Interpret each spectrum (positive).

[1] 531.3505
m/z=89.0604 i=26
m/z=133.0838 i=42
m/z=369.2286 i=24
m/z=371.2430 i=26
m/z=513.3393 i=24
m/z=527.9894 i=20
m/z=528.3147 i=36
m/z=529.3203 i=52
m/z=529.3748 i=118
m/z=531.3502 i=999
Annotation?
The ion is C26H52NaO9+. Another ion of the same compound would help confirm this. RT = 6.2 min

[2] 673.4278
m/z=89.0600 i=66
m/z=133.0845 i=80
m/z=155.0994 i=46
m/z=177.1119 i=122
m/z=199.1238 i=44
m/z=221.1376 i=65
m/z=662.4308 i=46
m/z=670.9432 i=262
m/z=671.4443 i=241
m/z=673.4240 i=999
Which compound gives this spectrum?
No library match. Formula: undetermined. Fragments with one fitting formula: 89.0600 C4H9O2+. Possible markers: 89.0600 (polyethylene glycol unit). RT = 6.2 min

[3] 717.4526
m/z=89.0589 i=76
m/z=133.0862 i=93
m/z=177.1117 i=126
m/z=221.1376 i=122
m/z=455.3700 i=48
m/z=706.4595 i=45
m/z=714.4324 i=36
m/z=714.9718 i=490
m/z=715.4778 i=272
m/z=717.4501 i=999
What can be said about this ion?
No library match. Formula: undetermined. Fragments with one fitting formula: 133.0862 C6H13O3+, 89.0589 C4H9O2+. Possible markers: 133.0862 (polyethylene glycol unit), 89.0589 (polyethylene glycol unit). RT = 6.2 min

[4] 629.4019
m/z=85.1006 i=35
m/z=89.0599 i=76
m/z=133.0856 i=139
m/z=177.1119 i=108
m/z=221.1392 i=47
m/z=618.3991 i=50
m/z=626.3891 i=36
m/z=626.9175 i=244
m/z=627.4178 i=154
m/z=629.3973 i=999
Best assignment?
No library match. Formula: undetermined. Fragments with one fitting formula: 133.0856 C6H13O3+, 89.0599 C4H9O2+, 85.1006 C6H13+. Possible markers: 133.0856 (polyethylene glycol unit), 89.0599 (polyethylene glycol unit). RT = 6.2 min

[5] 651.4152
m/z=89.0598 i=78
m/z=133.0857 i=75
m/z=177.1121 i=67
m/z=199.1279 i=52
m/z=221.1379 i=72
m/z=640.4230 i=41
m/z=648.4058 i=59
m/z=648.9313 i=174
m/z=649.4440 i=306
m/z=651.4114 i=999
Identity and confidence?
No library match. Formula: undetermined. Fragments with one fitting formula: 133.0857 C6H13O3+, 89.0598 C4H9O2+. Possible markers: 133.0857 (polyethylene glycol unit), 89.0598 (polyethylene glycol unit). RT = 6.2 min

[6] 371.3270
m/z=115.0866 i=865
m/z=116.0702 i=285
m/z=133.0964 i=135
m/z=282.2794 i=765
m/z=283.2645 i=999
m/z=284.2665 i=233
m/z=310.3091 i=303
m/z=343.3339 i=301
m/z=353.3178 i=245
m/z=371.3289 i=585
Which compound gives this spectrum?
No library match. Formula: undetermined. Fragments with one fitting formula: 133.0964 C5H13N2O2+, 116.0702 C5H10NO2+, 115.0866 C5H11N2O+. RT = 6.2 min

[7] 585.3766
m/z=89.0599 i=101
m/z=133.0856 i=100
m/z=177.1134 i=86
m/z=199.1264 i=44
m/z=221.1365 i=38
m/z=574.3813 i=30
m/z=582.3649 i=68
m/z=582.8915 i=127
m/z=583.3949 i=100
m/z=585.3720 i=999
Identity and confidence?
Best ion formula, uncertain: C33H54NaO7+. This scan alone may not settle the call. RT = 6.2 min

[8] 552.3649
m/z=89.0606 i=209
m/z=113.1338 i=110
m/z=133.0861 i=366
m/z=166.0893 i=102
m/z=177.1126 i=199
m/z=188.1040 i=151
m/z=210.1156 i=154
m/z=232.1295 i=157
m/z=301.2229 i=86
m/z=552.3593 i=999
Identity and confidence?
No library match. Formula: undetermined. Fragments with one fitting formula: 133.0861 C6H13O3+. Possible markers: 133.0861 (polyethylene glycol unit). RT = 6.3 min
